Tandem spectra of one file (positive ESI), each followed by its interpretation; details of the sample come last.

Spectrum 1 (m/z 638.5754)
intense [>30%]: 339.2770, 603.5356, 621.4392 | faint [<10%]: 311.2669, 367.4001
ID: Ion formula C39H76NO5+; adduct and structure open. A better scan would help confirm this. Eluted at 1413 s.

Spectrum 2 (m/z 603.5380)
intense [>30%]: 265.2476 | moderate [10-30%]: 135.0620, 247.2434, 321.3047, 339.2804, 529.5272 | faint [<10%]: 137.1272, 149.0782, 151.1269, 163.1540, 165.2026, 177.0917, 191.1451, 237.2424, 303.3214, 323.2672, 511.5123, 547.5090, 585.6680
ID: Best ion formula, uncertain: C39H71O4+. Much of the strong signal is not assigned to this ion. Eluted at 1414 s.

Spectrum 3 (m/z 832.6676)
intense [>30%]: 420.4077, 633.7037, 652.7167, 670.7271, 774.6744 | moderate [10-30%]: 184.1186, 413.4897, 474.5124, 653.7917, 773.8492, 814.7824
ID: Best ion formula, uncertain: C48H91NNaO8+. This ion alone may not settle the call. Eluted at 1418 s.

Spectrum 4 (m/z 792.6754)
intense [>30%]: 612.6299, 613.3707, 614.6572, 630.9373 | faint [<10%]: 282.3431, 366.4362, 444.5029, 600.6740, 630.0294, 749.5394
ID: Ion formula C48H90NO7+; adduct and structure open. A better scan would help confirm this. Much of the strong signal is not assigned to this ion. Eluted at 1418 s.

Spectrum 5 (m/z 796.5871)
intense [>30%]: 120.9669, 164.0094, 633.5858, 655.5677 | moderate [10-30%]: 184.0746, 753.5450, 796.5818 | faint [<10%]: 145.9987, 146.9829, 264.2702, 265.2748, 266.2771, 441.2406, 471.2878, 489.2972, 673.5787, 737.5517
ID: Best ion formula, uncertain: C43H84NNaO8P+. Class: Glycerophospholipids. (p = 0.71). Eluted at 1418 s.
Annotated peaks: 796.5818 = C43H84NNaO8P+ precursor | 753.5450 = C41H79NaO8P+ (C2H5N lost) | 673.5787 = C41H78NaO5+ | 655.5677 = C41H76NaO4+ | 633.5858 = C41H77O4+ | 441.2406 = C21H39NaO6P+ | 264.2702 = C18H34N+ | 164.0094 = C2H8NNaO4P+ | 145.9987 = C2H6NNaO3P+

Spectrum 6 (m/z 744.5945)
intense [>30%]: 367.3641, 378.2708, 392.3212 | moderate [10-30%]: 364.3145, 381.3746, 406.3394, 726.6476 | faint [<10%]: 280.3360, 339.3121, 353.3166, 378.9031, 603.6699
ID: Best ion formula, uncertain: C42H83NO7P+. A better scan would help confirm this. (p = 0.72). Eluted at 1420 s.
Annotated peaks: 381.3746 = C25H49O2+

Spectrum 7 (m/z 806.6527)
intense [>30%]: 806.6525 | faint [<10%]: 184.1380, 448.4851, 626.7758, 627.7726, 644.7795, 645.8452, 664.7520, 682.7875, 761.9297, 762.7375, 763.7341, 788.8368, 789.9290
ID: Best ion formula, uncertain: C46H89NNaO8+. This ion alone may not settle the call. Eluted at 1422 s.

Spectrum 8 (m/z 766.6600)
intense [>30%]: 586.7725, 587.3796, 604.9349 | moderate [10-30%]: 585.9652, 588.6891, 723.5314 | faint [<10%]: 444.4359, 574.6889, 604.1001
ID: Ion formula C46H88NO7+; adduct and structure open. A better scan would help confirm this. Much of the strong signal is not assigned to this ion. Eluted at 1423 s.

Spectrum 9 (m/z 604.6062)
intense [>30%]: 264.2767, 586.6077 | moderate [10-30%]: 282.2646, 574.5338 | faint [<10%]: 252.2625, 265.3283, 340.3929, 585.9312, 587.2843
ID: Best ion formula, uncertain: C40H78NO2+. Much of the strong signal is not assigned to this ion. Eluted at 1423 s.

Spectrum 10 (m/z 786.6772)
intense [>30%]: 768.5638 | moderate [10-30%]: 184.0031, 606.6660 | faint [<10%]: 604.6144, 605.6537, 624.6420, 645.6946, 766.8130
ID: Best ion formula, uncertain: C46H90NO8+. The selected precursor is its M+2 isotope peak. Eluted at 1425 s.

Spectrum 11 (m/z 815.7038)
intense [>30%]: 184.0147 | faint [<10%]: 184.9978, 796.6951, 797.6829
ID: Best ion formula, uncertain: C47H96N2O6P+. (p = 0.72). Eluted at 1428 s.

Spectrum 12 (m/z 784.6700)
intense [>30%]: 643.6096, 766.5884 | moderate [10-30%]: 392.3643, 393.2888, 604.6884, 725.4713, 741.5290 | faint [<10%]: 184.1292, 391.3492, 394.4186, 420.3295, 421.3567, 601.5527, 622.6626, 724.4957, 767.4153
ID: Best ion formula, uncertain: C46H90NO8+. A better scan would help confirm this. Eluted at 1430 s.

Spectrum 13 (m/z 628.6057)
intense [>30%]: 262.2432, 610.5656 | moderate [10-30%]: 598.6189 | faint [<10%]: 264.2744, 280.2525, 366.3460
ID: Ion formula C42H78NO2+; adduct and structure open. A better scan would help confirm this. Eluted at 1431 s.

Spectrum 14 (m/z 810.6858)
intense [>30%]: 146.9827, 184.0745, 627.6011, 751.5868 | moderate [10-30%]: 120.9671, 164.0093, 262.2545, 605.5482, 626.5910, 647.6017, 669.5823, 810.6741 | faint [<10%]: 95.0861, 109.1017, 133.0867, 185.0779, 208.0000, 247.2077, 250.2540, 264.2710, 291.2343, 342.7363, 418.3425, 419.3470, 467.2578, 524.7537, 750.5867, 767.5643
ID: By mass alone: 133.0867 C6H13O3+, 95.0861 C7H11+. Eluted at 1432 s.

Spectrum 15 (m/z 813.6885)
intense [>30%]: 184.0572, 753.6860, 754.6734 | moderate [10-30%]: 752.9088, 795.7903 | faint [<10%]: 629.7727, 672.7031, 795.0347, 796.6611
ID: Best ion formula, uncertain: C47H94N2O6P+. A better scan would help confirm this. Much of the strong signal is not assigned to this ion. Eluted at 1434 s.

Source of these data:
Sample origin: Homo sapiens
Instrument: LTQ Orbitrap Velos
Sample: time: 48 h; treatment: viral protein NSP1 plasmid; material: cells; strain: HEK293T
Project: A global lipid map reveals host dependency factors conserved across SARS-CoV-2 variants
